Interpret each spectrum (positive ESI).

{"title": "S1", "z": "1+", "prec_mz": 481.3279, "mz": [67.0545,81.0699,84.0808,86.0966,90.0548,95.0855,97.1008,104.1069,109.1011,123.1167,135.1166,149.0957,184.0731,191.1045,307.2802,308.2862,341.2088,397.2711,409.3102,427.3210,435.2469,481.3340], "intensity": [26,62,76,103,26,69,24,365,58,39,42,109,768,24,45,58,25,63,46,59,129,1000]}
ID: Low-mass fragments fit 135.1166 C10H15+, 123.1167 C9H15+, 109.1011 C8H13+, 104.1069 C5H14NO+, 95.0855 C7H11+, 86.0966 C5H12N+, 84.0808 C5H10N+, 81.0699 C6H9+. Possible markers: 104.1069 (choline). RT = 299 s

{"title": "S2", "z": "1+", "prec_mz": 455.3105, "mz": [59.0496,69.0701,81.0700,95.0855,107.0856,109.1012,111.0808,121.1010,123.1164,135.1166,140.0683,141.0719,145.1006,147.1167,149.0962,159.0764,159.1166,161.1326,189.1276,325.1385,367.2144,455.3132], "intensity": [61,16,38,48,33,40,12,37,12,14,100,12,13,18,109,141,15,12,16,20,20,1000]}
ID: Low-mass fragments fit 161.1326 C12H17+, 159.1166 C12H15+, 159.0764 C6H11N2O3+, 149.0962 C10H13O+, 147.1167 C11H15+, 145.1006 C11H13+, 135.1166 C10H15+, 123.1164 C9H15+, 121.1010 C9H13+, 111.0808 C7H11O+, 109.1012 C8H13+, 107.0856 C8H11+, 95.0855 C7H11+, 81.0700 C6H9+, 69.0701 C5H9+, 59.0496 C3H7O+. RT = 292 s

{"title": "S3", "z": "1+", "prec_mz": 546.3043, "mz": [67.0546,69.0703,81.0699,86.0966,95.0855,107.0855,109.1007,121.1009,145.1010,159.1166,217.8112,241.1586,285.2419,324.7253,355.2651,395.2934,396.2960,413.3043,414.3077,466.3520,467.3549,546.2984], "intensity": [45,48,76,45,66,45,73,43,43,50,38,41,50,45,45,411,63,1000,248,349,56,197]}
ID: Low-mass fragments fit 109.1007 C8H13+, 95.0855 C7H11+, 81.0699 C6H9+. RT = 292 s

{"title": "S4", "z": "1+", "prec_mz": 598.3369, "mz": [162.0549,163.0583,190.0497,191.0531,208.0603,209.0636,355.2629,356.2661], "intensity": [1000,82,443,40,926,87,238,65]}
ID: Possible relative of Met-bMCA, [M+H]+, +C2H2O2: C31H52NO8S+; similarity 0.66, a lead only. RT = 293 s

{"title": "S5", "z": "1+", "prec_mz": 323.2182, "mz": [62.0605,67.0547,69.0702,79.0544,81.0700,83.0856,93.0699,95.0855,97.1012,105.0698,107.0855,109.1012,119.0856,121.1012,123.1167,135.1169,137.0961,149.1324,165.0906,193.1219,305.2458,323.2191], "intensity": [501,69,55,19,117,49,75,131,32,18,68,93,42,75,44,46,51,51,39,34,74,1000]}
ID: Ion C17H32NaO4+, likely [M+Na]+ of C17H32O4; structure open. This ion alone may not settle the call. RT = 289 s.
Peak formulas, by exact mass: 323.2191 precursor | 165.0906 C10H13O2+ loss of C7H19NaO2 | 149.1324 C11H17+ loss of C6H15NaO4 | 137.0961 C9H13O+ loss of C8H19NaO3 | 135.1169 C10H15+ loss of C7H17NaO4 | 123.1167 C9H15+ | 121.1012 C9H13+ | 119.0856 C9H11+ | 109.1012 C8H13+ | 107.0855 C8H11+ | 97.1012 C7H13+ | 95.0855 C7H11+ | 93.0699 C7H9+ | 83.0856 C6H11+ | 81.0700 C6H9+ | 69.0702 C5H9+ | 67.0547 C5H7+

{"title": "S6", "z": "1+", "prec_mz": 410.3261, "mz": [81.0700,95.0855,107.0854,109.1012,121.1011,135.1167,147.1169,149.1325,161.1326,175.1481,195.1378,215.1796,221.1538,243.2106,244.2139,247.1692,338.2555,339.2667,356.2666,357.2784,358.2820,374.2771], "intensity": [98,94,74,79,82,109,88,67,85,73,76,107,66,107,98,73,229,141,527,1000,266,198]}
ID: Likely Deoxycholic acid, CC(CCC(=O)O)C1CCC2C3CCC4CC(O)CCC4(C)C3CC(O)C12C or a close isomer (C24H40O4, [M+NH4]+). Class: Steroids and steroid derivatives. RT = 297 s.
Ranked candidates for C24H40O4 [M+NH4]+: Deoxycholic acid, CC(CCC(=O)O)C1CCC2C3CCC4CC(O)CCC4(C)C3CC(O)C12C 40% | Hyodeoxycholic acid, CC(CCC(=O)O)C1CCC2C3CC(O)C4CC(O)CCC4(C)C3CCC12C 8% | ChenoDeoxyCholic acid, CC(CCC(=O)O)C1CCC2C3C(O)CC4CC(O)CCC4(C)C3CCC12C 8% | CC(CCC(=O)O)C1CCC2C3CCC4CC(O)CCC4(C)C3C(O)CC12C 4% | 11beta,12beta-Dihydroxy-5beta-cholan-24-oic Acid, CC(CCC(=O)O)C1CCC2C3CCC4CCCCC4(C)C3C(O)C(O)C12C 4% | not listed 36%
Peak formulas, by exact mass: 357.2784 C24H37O2+ loss of 2 H2O + NH3 | 339.2667 C24H35O+ loss of H9NO3 | 221.1538 C14H21O2+ loss of C10H23NO2 | 215.1796 C16H23+ loss of C8H21NO4 | 195.1378 C12H19O2+ | 175.1481 C13H19+ | 161.1326 C12H17+ | 149.1325 C11H17+ | 147.1169 C11H15+ | 135.1167 C10H15+ | 121.1011 C9H13+ | 109.1012 C8H13+ | 107.0854 C8H11+ | 95.0855 C7H11+ | 81.0700 C6H9+

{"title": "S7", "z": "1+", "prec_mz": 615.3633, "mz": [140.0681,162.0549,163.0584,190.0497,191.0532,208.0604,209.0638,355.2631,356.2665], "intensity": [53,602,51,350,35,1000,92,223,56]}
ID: Tentative composition C34H51N2O8+. Class: Steroids and steroid derivatives. RT = 289 s.
Peak formulas, by exact mass: 355.2631 C24H35O2+ | 208.0604 C10H10NO4+ | 190.0497 C10H8NO3+ | 162.0549 C9H8NO2+

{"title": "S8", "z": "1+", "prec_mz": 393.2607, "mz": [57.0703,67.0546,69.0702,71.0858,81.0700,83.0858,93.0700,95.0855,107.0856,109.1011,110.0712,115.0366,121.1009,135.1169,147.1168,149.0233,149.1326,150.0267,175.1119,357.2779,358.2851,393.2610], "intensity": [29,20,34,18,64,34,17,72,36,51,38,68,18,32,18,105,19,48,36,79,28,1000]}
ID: Ion C21H38NaO5+, likely [M+Na]+ of C21H38O5; structure open. RT = 300 s.
Peak formulas, by exact mass: 393.2610 precursor | 175.1119 C12H15O+ | 149.1326 C11H17+ | 147.1168 C11H15+ | 135.1169 C10H15+ | 121.1009 C9H13+ | 115.0366 C3H8NaO3+ | 109.1011 C8H13+ | 107.0856 C8H11+ | 95.0855 C7H11+ | 93.0700 C7H9+ | 83.0858 C6H11+ | 81.0700 C6H9+ | 71.0858 C5H11+ | 69.0702 C5H9+ | 67.0546 C5H7+ | 57.0703 C4H9+

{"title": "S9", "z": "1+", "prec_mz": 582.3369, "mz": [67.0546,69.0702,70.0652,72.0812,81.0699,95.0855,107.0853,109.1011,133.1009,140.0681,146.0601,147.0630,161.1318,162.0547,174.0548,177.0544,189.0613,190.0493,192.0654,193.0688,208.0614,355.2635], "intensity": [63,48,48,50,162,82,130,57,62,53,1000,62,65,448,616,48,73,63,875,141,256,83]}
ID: Tentative composition C34H48NO7+. RT = 295 s.
Peak formulas, by exact mass: 355.2635 C24H35O2+ | 208.0614 C10H10NO4+ | 192.0654 C10H10NO3+ | 190.0493 C10H8NO3+ | 177.0544 C10H9O3+ | 174.0548 C10H8NO2+ | 162.0547 C9H8NO2+ | 161.1318 C12H17+ | 146.0601 C9H8NO+ | 133.1009 C10H13+ | 109.1011 C8H13+ | 107.0853 C8H11+ | 95.0855 C7H11+ | 81.0699 C6H9+ | 72.0812 C4H10N+ | 70.0652 C4H8N+ | 69.0702 C5H9+ | 67.0546 C5H7+

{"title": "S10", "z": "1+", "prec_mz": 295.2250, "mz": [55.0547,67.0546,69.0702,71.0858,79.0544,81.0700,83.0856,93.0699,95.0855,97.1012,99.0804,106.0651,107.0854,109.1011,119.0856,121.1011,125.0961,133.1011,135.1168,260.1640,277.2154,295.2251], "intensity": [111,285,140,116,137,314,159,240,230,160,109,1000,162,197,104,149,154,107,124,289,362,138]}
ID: Ion formula C18H31O3+; adduct and structure open. RT = 296 s.
Peak formulas, by exact mass: 295.2251 precursor | 277.2154 C18H29O2+ loss of H2O | 135.1168 C10H15+ loss of C8H16O3 | 133.1011 C10H13+ loss of C8H18O3 | 125.0961 C8H13O+ loss of C10H18O2 | 121.1011 C9H13+ loss of C9H18O3 | 119.0856 C9H11+ loss of C9H20O3 | 109.1011 C8H13+ loss of C10H18O3 | 107.0854 C8H11+ loss of C10H20O3 | 99.0804 C6H11O+ loss of C12H20O2 | 97.1012 C7H13+ loss of C11H18O3 | 95.0855 C7H11+ | 93.0699 C7H9+ | 83.0856 C6H11+ | 81.0700 C6H9+ | 79.0544 C6H7+ | 71.0858 C5H11+ | 69.0702 C5H9+ | 67.0546 C5H7+ | 55.0547 C4H7+

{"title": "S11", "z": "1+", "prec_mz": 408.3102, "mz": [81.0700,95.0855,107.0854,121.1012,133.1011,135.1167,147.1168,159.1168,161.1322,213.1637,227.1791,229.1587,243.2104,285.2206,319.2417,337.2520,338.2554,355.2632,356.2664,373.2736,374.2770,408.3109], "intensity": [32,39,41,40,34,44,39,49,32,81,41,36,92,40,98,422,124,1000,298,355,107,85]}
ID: [M+NH4]+ of C24H38O4; a weak lead is 7alpha-hydroxy-3-oxo-5beta-cholan-24-oate, CC(CCC(=O)O)C1CCC2C3C(O)CC4CC(=O)CCC4(C)C3CCC12C or something close to it. Class: Steroids and steroid derivatives. RT = 297 s.
Ranked candidates for C24H38O4 [M+NH4]+: Apocholic acid, CC(CCC(=O)O)C1CCC2=C3CCC4CC(O)CCC4(C)C3CC(O)C21C 30% | 7alpha-hydroxy-3-oxo-5beta-cholan-24-oate, CC(CCC(=O)O)C1CCC2C3C(O)CC4CC(=O)CCC4(C)C3CCC12C 12% | not listed 58%
Peak formulas, by exact mass: 408.3109 precursor | 373.2736 C24H37O3+ loss of H2O + NH3 | 355.2632 C24H35O2+ loss of 2 H2O + NH3 | 337.2520 C24H33O+ loss of H9NO3 | 319.2417 C24H31+ loss of H11NO4 | 243.2104 C18H27+ loss of C6H15NO4 | 213.1637 C16H21+ loss of C8H21NO4 | 159.1168 C12H15+ | 135.1167 C10H15+ | 121.1012 C9H13+ | 107.0854 C8H11+

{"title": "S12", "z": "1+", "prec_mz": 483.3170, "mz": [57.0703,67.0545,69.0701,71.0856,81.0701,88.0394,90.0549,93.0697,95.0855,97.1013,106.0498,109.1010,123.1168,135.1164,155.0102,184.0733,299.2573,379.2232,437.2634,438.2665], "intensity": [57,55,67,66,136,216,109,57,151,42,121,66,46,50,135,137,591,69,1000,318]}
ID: Low-mass fragments fit 109.1010 C8H13+, 106.0498 C3H8NO3+, 95.0855 C7H11+, 93.0697 C7H9+, 90.0549 C3H8NO2+, 88.0394 C3H6NO2+, 81.0701 C6H9+, 71.0856 C5H11+, 69.0701 C5H9+, 67.0545 C5H7+, 57.0703 C4H9+. RT = 296 s

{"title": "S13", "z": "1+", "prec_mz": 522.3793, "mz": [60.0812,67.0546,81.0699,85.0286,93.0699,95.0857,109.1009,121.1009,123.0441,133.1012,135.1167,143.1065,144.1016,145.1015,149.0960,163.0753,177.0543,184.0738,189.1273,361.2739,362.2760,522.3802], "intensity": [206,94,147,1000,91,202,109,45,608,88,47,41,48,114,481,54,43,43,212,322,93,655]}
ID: Ion C30H52NO6+, likely [M+H]+ of C30H51NO6; structure open. RT = 295 s.
Ranked candidates for C30H51NO6 [M+H]+: C[N+](C)(C)CC(CC(=O)[O-])OC(=O)CCCCCCCCCCCCCCCCc1cc(O)cc(O)c1 (in silico) 13% | CC(CCCCCCCCCCCCCCc1cc(O)cc(O)c1)C(=O)OC(CC(=O)[O-])C[N+](C)(C)C (in silico) 4% | not listed 83%
Peak formulas, by exact mass: 522.3802 precursor | 361.2739 C23H37O3+ loss of C7H15NO3 | 189.1273 C13H17O+ | 177.0543 C10H9O3+ | 163.0753 C10H11O2+ | 149.0960 C10H13O+ | 145.1015 C11H13+ | 144.1016 C7H14NO2+ | 143.1065 C8H15O2+ | 135.1167 C10H15+ | 133.1012 C10H13+ | 123.0441 C7H7O2+ | 121.1009 C9H13+ | 109.1009 C8H13+ | 95.0857 C7H11+ | 93.0699 C7H9+ | 85.0286 C4H5O2+ | 81.0699 C6H9+ | 67.0546 C5H7+ | 60.0812 C3H10N+

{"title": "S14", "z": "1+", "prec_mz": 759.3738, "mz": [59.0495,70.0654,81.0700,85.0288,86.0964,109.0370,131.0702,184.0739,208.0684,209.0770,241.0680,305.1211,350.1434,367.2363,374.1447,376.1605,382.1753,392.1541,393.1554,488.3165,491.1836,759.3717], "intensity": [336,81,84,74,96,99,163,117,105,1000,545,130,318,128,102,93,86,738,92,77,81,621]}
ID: Low-mass fragments fit 86.0964 C5H12N+, 85.0288 C4H5O2+, 81.0700 C6H9+, 70.0654 C4H8N+, 59.0495 C3H7O+. RT = 298 s

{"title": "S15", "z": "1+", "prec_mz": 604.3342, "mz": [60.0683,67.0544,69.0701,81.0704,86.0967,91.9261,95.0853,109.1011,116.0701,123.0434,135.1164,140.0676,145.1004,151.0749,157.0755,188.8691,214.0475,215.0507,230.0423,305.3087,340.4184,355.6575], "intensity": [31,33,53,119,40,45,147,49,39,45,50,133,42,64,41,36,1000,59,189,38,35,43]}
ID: Low-mass fragments fit 95.0853 C7H11+, 81.0704 C6H9+, 69.0701 C5H9+. RT = 293 s

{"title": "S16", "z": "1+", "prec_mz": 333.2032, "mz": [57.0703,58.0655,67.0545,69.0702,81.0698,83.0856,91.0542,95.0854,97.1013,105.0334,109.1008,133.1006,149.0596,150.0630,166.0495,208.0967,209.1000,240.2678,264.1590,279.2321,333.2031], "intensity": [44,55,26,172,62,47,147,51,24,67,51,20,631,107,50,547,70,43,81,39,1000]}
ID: Ion C18H30NaO4+, likely [M+Na]+ of C18H30O4; structure open. A better scan would help confirm this. RT = 300 s.
Peak formulas, by exact mass: 333.2031 precursor | 149.0596 C9H9O2+ loss of C9H21NaO2 | 109.1008 C8H13+ | 105.0334 C7H5O+ | 95.0854 C7H11+ | 91.0542 C7H7+ | 83.0856 C6H11+ | 81.0698 C6H9+ | 69.0702 C5H9+ | 67.0545 C5H7+ | 57.0703 C4H9+

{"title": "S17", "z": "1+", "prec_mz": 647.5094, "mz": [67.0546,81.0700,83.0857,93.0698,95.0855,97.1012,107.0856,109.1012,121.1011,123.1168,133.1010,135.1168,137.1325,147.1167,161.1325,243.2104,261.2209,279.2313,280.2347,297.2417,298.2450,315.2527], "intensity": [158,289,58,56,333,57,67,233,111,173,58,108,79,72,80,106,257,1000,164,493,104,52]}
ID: Tentative composition C36H71O9+. This ion alone may not settle the call. RT = 295 s.
Peak formulas, by exact mass: 315.2527 C18H35O4+ | 297.2417 C18H33O3+ | 279.2313 C18H31O2+ | 261.2209 C18H29O+ | 243.2104 C18H27+ | 161.1325 C12H17+ | 147.1167 C11H15+ | 137.1325 C10H17+ | 135.1168 C10H15+ | 133.1010 C10H13+ | 123.1168 C9H15+ | 121.1011 C9H13+ | 109.1012 C8H13+ | 107.0856 C8H11+ | 97.1012 C7H13+ | 95.0855 C7H11+ | 93.0698 C7H9+ | 83.0857 C6H11+ | 81.0700 C6H9+ | 67.0546 C5H7+

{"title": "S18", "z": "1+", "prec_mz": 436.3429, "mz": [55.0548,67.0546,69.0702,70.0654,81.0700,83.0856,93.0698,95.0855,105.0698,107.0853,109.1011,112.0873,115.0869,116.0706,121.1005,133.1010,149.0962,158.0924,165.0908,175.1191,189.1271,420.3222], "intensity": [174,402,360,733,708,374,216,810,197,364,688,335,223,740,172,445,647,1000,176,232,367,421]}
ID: Tentative composition C26H46NO4+. A better scan would help confirm this. RT = 300 s.
Peak formulas, by exact mass: 420.3222 C26H44O4+• | 189.1271 C13H17O+ | 165.0908 C10H13O2+ | 149.0962 C10H13O+ | 133.1010 C10H13+ | 121.1005 C9H13+ | 116.0706 C5H10NO2+ | 109.1011 C8H13+ | 107.0853 C8H11+ | 105.0698 C8H9+ | 95.0855 C7H11+ | 93.0698 C7H9+ | 83.0856 C6H11+ | 81.0700 C6H9+ | 70.0654 C4H8N+ | 69.0702 C5H9+ | 67.0546 C5H7+ | 55.0548 C4H7+

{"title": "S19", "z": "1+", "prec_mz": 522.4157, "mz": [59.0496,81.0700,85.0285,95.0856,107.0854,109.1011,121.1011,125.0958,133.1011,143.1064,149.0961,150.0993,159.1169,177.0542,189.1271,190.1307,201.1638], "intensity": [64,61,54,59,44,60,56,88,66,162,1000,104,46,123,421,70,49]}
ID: Ranked ion formulas (unconfirmed): C31H56NO5+ 0.78. If C31H56NO5+: fragment formulas: 201.1638 C15H21+, 189.1271 C13H17O+, 177.0542 C10H9O3+, 159.1169 C12H15+, 149.0961 C10H13O+, 143.1064 C8H15O2+, 133.1011 C10H13+, 125.0958 C8H13O+, 121.1011 C9H13+, 109.1011 C8H13+, 107.0854 C8H11+, 95.0856 C7H11+, 85.0285 C4H5O2+, 81.0700 C6H9+, 59.0496 C3H7O+. RT = 291 s

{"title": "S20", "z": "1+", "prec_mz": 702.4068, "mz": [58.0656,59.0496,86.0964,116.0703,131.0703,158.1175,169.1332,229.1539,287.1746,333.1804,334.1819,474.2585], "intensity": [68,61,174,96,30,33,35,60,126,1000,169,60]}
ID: Low-mass fragments fit 116.0703 C5H10NO2+, 86.0964 C5H12N+, 59.0496 C3H7O+, 58.0656 C3H8N+. Possible markers: 86.0964 (leucine or isoleucine immonium). RT = 290 s

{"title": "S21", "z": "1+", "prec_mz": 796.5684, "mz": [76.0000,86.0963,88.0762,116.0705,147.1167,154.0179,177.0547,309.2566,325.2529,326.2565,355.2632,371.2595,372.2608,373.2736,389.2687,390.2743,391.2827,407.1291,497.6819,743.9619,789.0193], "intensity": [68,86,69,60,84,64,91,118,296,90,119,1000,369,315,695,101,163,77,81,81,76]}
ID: Tentative composition C48H78NO8+. RT = 288 s.
Ranked candidates for C48H74O8 [M+NH4]+: CC(CCC(=O)O)C1CCC2C3CCC4CC(OC(=O)CCC(C)C5CCC6C7C(O)CC8CC(O)CCC8(C)C7CC(=O)C56C)CCC4(C)C3CC(=O)C12C (in silico) 13% | not listed 87%
Peak formulas, by exact mass: 391.2827 C24H39O4+ | 389.2687 C24H37O4+ | 373.2736 C24H37O3+ | 371.2595 C24H35O3+ | 355.2632 C24H35O2+ | 325.2529 C23H33O+ | 309.2566 C23H33+ | 177.0547 C10H9O3+ | 147.1167 C11H15+

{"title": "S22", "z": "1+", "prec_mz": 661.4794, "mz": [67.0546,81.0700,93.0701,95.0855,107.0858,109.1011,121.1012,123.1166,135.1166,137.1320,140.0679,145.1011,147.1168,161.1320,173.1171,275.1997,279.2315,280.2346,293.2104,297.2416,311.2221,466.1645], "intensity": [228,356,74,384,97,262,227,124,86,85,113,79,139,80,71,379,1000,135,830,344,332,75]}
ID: Tentatively the lipid PA 33:1 (C36H69O8P, [M+H]+). RT = 293 s.
Peak formulas, by exact mass: 311.2221 C18H31O4+ | 297.2416 C18H33O3+ | 293.2104 C18H29O3+ | 279.2315 C18H31O2+ | 275.1997 C18H27O2+ | 173.1171 C9H17O3+ | 161.1320 C12H17+ | 147.1168 C11H15+ | 145.1011 C11H13+ | 137.1320 C10H17+ | 135.1166 C10H15+ | 123.1166 C9H15+ | 121.1012 C9H13+ | 109.1011 C8H13+ | 107.0858 C8H11+ | 95.0855 C7H11+ | 93.0701 C7H9+ | 81.0700 C6H9+ | 67.0546 C5H7+

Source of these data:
Source: Mus musculus
Instrument: Q Exactive
This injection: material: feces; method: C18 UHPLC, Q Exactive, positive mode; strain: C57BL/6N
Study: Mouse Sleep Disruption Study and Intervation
